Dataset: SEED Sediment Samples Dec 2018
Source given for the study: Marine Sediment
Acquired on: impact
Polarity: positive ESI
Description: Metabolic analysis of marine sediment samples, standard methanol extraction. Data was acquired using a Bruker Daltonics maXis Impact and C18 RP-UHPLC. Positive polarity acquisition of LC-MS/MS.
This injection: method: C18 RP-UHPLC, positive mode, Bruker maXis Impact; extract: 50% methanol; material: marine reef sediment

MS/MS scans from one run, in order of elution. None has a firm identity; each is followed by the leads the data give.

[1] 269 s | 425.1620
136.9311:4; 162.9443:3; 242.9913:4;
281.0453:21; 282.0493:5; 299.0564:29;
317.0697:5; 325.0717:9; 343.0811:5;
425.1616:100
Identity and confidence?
Likely metal adduct ion.

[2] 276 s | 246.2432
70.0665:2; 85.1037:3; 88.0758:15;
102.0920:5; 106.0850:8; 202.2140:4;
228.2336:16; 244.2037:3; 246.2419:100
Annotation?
Ion formula C14H32NO2+; adduct and structure open. This scan alone may not settle the call.

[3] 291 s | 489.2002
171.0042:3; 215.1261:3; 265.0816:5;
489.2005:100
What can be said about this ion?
Tentative composition C26H30N2NaO6+. This scan alone may not settle the call.

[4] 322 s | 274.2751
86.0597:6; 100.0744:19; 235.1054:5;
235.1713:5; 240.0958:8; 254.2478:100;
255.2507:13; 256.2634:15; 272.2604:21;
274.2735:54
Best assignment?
Losses from the precursor: H2O to 256.2634. Tentative composition C16H36NO2+. This scan alone may not settle the call.

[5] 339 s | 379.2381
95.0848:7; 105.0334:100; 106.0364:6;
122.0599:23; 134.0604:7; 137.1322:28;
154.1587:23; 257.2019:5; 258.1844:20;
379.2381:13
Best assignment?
Tentatively N-[(5-benzamido-1,3,3-trimethylcyclohexyl)methyl]benzamide, CC1(C)CC(NC(=O)c2ccccc2)CC(C)(CNC(=O)c2ccccc2)C1 (C24H30N2O2, [M+H]+). Likely class: Benzene and substituted derivatives.
Candidates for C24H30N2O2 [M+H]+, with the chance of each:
  0.65 N-[(5-benzamido-1,3,3-trimethylcyclohexyl)methyl]benzamide, CC1(C)CC(NC(=O)c2ccccc2)CC(C)(CNC(=O)c2ccccc2)C1
  0.04 N-[4-(2-benzamidopropan-2-yl)-1-methylcyclohexyl]benzamide, CC1(NC(=O)c2ccccc2)CCC(C(C)(C)NC(=O)c2ccccc2)CC1
  0.31 none of these

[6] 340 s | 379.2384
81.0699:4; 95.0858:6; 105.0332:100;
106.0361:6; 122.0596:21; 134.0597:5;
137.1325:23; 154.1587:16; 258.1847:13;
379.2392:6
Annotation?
Tentatively N-[(5-benzamido-1,3,3-trimethylcyclohexyl)methyl]benzamide, CC1(C)CC(NC(=O)c2ccccc2)CC(C)(CNC(=O)c2ccccc2)C1 (C24H30N2O2, [M+H]+). Likely class: Benzene and substituted derivatives.
Candidates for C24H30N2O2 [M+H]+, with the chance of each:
  0.65 N-[(5-benzamido-1,3,3-trimethylcyclohexyl)methyl]benzamide, CC1(C)CC(NC(=O)c2ccccc2)CC(C)(CNC(=O)c2ccccc2)C1
  0.04 N-[4-(2-benzamidopropan-2-yl)-1-methylcyclohexyl]benzamide, CC1(NC(=O)c2ccccc2)CCC(C(C)(C)NC(=O)c2ccccc2)CC1
  0.31 none of these

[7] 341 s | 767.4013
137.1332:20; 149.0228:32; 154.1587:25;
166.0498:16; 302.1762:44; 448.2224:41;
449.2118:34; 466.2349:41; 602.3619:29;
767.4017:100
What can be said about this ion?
Likely formula C44H54N4O8 ([M+H]+, ion C44H55N4O8+).

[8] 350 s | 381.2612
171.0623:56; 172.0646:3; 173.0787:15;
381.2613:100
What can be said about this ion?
Tentative composition C20H38NaO5+.

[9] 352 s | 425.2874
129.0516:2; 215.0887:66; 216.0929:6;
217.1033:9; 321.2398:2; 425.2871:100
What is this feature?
Likely formula C22H42O6 ([M+Na]+, ion C22H42NaO6+).

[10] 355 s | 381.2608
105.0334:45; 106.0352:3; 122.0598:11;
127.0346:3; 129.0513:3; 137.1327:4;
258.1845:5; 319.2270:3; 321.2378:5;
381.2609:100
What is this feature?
Small ions: 137.1327 C10H17+, 122.0598 C7H8NO+. Tentative formulas, best first: C18H41N2O2S2+ 0.12.

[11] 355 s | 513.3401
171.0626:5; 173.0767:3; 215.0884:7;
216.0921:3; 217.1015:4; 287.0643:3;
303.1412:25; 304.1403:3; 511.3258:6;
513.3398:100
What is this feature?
Likely formula C26H50O8 ([M+Na]+, ion C26H50NaO8+).

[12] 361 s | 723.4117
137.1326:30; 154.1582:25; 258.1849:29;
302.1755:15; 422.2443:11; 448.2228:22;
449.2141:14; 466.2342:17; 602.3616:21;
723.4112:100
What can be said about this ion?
Likely formula C43H54N4O6 ([M+H]+, ion C43H55N4O6+).

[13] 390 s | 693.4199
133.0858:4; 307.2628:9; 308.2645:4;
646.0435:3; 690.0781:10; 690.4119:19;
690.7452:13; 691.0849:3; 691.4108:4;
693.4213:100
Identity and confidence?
Small ions: 133.0858 C6H13O3+.

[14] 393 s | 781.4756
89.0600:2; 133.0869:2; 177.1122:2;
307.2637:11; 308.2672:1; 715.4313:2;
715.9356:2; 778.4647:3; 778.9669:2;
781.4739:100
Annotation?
Tentative composition C42H69O13+. This scan alone may not settle the call.
Candidates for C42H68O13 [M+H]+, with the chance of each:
  0.30 Saikosaponin A, CC1OC(OC2CCC3(C)C(CCC4(C)C3C=CC35OCC6(CCC(C)(C)CC63)C(O)CC45C)C2(C)CO)C(O)C(OC2OC(CO)C(O)C(O)C2O)C1O
  0.70 none of these

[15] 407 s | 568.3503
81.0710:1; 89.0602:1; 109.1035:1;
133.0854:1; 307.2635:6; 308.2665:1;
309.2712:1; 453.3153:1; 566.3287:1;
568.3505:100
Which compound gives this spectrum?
Small ions: 133.0854 C6H13O3+, 89.0602 C4H9O2+.
